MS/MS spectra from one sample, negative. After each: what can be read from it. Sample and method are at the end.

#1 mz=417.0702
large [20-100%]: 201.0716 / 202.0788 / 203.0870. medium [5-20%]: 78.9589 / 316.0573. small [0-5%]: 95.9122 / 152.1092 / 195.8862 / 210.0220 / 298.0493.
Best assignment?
Formula candidates: C15H18N2O10P- (score 0.76, explains 83%); C16H18ClN2O9- (score 0.24, explains 83%). The first would be C15H19N2O10P as [M-H]-. Under C15H18N2O10P-: peaks explained: 298.0493 C12H13NO6P-, 78.9589 O3P-. It comes off at 6.3 min. Collision energy 40.

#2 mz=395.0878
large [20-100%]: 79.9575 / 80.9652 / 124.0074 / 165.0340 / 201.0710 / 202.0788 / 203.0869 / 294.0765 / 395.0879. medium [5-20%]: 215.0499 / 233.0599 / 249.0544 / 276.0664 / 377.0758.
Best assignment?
Formula candidates: C12H19N4O9S- (score 0.23, explains 82%). It comes off at 6.4 min. Collision energy 40.

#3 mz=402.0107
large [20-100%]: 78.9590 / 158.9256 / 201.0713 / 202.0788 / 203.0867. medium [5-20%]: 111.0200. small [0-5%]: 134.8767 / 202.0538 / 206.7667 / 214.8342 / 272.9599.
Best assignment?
Ion formula probably C9H14N3O11P2-. The call may need more than this one scan. Much of the strong signal is not assigned to this ion. It comes off at 6.4 min. Collision energy 50.

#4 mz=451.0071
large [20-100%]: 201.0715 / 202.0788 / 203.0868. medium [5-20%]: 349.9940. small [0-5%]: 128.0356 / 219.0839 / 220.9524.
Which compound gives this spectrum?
Probably not a sample metabolite as such: copper adduct ion, CuC13H21O11Cl-. It comes off at 6.4 min. Collision energy 40.

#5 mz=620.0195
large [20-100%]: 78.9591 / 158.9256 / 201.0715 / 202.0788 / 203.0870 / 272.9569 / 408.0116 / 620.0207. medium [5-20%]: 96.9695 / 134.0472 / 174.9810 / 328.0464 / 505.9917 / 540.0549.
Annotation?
[M-H]- of C15H22N5O16P3; a weak lead is Nc1ncnc2c1ncn2C1OC(COP(=O)(O)OP(=O)(O)OCC2OCC(O)=C2O)C(O)C1OP(=O)(O)O or something close to it. Likely class: Purine nucleotides. It comes off at 6.4 min. Collision energy 40.
Annotated peaks: m/z 78.9591 O3P- | m/z 96.9695 H2O4P- | m/z 134.0472 C5H4N5- | m/z 272.9569 C5H7O9P2- | m/z 328.0464 C8H16N3O7P2- | m/z 408.0116 C10H12N5O9P2- | m/z 540.0549 C15H20N5O13P2- loss of HPO3 | m/z 620.0207 C15H21N5O16P3- (precursor)

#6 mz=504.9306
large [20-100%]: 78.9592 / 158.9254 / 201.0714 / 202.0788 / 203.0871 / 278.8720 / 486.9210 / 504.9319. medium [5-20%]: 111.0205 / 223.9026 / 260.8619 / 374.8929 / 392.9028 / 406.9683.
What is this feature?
Precursor loses H2O to 486.9210. By mass alone: 111.0205 C4H3N2O2-. It comes off at 6.4 min. Collision energy 40.

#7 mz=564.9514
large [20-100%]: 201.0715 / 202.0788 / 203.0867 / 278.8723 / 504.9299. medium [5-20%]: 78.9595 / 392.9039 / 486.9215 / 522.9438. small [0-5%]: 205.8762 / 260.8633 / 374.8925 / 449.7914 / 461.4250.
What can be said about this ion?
Reads as inorganic or metal-containing ion. It comes off at 6.5 min. Collision energy 40.

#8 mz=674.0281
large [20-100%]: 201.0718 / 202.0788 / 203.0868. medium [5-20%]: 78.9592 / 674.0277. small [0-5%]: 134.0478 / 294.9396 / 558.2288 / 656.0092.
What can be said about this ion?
No annotation. It comes off at 6.5 min. Collision energy 40.

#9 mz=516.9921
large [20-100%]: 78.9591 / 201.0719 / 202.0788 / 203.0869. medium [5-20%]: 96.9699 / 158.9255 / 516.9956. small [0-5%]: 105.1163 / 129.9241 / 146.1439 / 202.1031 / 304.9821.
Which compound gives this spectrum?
Probably not a sample metabolite as such: copper adduct ion, CuC15H19N2O12Cl-. It comes off at 6.5 min. Collision energy 40.

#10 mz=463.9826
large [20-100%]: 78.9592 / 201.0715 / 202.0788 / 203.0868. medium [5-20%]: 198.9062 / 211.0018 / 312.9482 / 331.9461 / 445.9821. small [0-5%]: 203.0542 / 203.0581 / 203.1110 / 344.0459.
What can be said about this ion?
Probably not a sample metabolite as such: copper adduct ion, CuC13H16NO12Na-. It comes off at 6.5 min. Collision energy 40.

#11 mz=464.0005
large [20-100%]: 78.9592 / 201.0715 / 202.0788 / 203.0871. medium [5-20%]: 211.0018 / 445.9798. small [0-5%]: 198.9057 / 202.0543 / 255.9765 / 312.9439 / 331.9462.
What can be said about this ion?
Probably not a sample metabolite as such: copper adduct ion, CuC14H18O12Na-. The spectrum may be mixed. It comes off at 6.5 min. Collision energy 40.

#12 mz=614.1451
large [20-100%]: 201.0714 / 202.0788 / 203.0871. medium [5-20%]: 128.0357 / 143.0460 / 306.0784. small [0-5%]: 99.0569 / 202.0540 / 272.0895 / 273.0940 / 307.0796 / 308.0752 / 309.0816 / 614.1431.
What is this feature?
By mass alone: 143.0460 C5H7N2O3-, 128.0357 C5H6NO3-. It comes off at 6.6 min. Collision energy 40.

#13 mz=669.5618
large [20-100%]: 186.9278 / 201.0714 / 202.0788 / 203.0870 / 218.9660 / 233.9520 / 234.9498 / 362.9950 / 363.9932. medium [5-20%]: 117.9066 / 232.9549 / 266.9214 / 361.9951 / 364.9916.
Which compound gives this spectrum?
Reads as inorganic or metal-containing ion. The spectrum may be mixed. It comes off at 6.6 min. Collision energy 40.

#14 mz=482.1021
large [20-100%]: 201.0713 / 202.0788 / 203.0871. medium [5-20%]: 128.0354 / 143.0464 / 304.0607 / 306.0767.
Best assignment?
Formula candidates: C23H20N3O7S- (score 0.67, explains 100%). The first would be C23H21N3O7S as [M-H]-. Under C23H20N3O7S-: peaks explained: 143.0464 C5H7N2O3-, 128.0354 C5H6NO3-. It comes off at 6.6 min. Collision energy 40.

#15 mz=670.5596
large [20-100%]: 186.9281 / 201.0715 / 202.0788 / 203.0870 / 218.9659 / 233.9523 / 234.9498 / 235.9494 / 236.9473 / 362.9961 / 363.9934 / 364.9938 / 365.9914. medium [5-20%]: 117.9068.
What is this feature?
Reads as inorganic or metal-containing ion. The spectrum may be mixed. It comes off at 6.6 min. Collision energy 40.

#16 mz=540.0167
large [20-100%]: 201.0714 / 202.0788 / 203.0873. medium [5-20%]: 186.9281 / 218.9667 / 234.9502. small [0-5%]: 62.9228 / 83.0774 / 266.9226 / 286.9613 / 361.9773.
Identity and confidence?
No annotation. It comes off at 6.6 min. Collision energy 40.

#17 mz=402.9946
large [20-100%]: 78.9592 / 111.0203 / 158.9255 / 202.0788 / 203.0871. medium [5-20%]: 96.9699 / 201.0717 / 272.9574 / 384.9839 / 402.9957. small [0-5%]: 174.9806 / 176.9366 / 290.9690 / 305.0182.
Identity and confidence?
Likely Uridine 5'-diphosphate, O=c1ccn(C2OC(COP(=O)(O)OP(=O)(O)O)C(O)C2O)c(=O)[nH]1 (C9H14N2O12P2, [M-H]-). Likely class: Pyrimidine nucleotides. It comes off at 6.6 min. Collision energy 50.
Ranked candidates for C9H14N2O12P2 [M-H]-: Uridine 5'-diphosphate, O=c1ccn(C2OC(COP(=O)(O)OP(=O)(O)O)C(O)C2O)c(=O)[nH]1, p=0.86 | none of these, p=0.14
Annotated peaks: m/z 78.9592 O3P- metaphosphate | m/z 96.9699 H2O4P- dihydrogen phosphate | m/z 111.0203 C4H3N2O2- (piece *n1ccc(=O)[nH]c1=O) | m/z 272.9574 C5H7O9P2- | m/z 384.9839 C9H11N2O11P2- loss of H2O | m/z 402.9957 C9H13N2O12P2- (precursor)

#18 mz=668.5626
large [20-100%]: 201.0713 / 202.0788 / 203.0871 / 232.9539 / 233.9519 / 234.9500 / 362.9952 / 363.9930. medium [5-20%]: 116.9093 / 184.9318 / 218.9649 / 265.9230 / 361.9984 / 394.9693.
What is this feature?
Reads as inorganic or metal-containing ion. The spectrum may be mixed. It comes off at 6.7 min. Collision energy 40.

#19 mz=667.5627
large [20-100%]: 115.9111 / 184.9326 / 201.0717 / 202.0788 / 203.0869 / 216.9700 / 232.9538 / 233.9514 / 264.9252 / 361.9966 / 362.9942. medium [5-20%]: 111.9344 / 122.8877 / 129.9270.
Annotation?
Reads as inorganic or metal-containing ion. The spectrum may be mixed. It comes off at 6.7 min. Collision energy 40.

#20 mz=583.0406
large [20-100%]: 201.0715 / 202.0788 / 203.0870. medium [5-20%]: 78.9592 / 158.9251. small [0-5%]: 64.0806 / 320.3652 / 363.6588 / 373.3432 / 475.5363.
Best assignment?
Formula candidates: C23H21O14P2- (score 0.60, explains 71%); C24H21ClO13P- (score 0.15, explains 71%). The first would be C23H22O14P2 as [M-H]-. It comes off at 6.7 min. Collision energy 40.

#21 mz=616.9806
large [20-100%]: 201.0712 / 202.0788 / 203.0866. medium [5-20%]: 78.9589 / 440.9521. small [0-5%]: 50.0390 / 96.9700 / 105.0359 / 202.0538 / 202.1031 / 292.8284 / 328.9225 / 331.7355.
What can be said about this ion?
Formula candidates: C15H15N4O19P2- (score 0.87, explains 81%). The first would be C15H16N4O19P2 as [M-H]-. Under C15H15N4O19P2-: fragments: 96.9700 H2O4P-, 78.9589 O3P-. It comes off at 6.7 min. Collision energy 40.

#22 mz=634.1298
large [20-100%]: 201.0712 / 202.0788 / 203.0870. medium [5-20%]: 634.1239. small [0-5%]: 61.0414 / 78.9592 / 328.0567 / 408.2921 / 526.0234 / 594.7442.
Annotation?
Formula candidates: C21H34NO17P2- (score 0.67, explains 80%). The spectrum may be mixed. It comes off at 6.7 min. Collision energy 40.

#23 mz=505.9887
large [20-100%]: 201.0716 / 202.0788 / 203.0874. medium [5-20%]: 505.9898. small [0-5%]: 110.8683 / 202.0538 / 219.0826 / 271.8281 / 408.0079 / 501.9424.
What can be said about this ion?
Probably not a sample metabolite as such: copper adduct ion, CuC13H18N3O12Cl-. It comes off at 6.8 min. Collision energy 10.

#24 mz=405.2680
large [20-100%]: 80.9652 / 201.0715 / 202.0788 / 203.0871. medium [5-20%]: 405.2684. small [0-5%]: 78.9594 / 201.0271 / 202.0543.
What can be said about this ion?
Formula candidates: C21H41O5S- (score 0.75, explains 87%). It comes off at 6.8 min. Collision energy 40.

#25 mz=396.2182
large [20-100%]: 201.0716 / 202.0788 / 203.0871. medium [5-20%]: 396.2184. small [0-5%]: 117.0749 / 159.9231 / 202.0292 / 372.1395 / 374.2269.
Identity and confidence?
Formula candidates: C24H30NO4- (score 0.78, explains 80%). The first would be C24H31NO4 as [M-H]-. It comes off at 6.8 min. Collision energy 40.

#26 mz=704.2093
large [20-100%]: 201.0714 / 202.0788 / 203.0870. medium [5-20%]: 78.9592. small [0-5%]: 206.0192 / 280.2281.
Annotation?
Formula candidates: C33H39NO14P- (score 0.12, explains 100%). It comes off at 6.8 min. Collision energy 40.

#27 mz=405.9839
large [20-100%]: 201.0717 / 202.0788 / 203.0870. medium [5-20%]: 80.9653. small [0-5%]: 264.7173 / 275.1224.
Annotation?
Formula candidates: C16H10BrFN3O4- (score 0.55, explains 79%). The first would be C16H11BrFN3O4 as [M-H]-. The spectrum may be mixed. It comes off at 6.9 min. Collision energy 40.

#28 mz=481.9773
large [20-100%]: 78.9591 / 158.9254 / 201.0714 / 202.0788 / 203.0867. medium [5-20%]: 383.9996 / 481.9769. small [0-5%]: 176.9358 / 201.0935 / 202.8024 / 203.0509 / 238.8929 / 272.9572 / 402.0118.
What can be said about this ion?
Composition C9H15N3O14P3-; not identified further. Much of the strong signal is not assigned to this ion. It comes off at 7.1 min. Collision energy 40.

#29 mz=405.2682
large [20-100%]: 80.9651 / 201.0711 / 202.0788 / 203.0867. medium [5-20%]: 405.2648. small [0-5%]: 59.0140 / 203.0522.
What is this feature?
Formula candidates: C21H41O5S- (score 0.17, explains 96%). It comes off at 7.3 min. Collision energy 40.

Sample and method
MS platform: Thermo Orbitrap Exploris 120
Preparation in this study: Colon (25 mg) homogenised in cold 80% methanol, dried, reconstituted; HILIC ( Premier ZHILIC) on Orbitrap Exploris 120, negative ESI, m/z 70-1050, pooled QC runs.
Run type: pooled QC
Sample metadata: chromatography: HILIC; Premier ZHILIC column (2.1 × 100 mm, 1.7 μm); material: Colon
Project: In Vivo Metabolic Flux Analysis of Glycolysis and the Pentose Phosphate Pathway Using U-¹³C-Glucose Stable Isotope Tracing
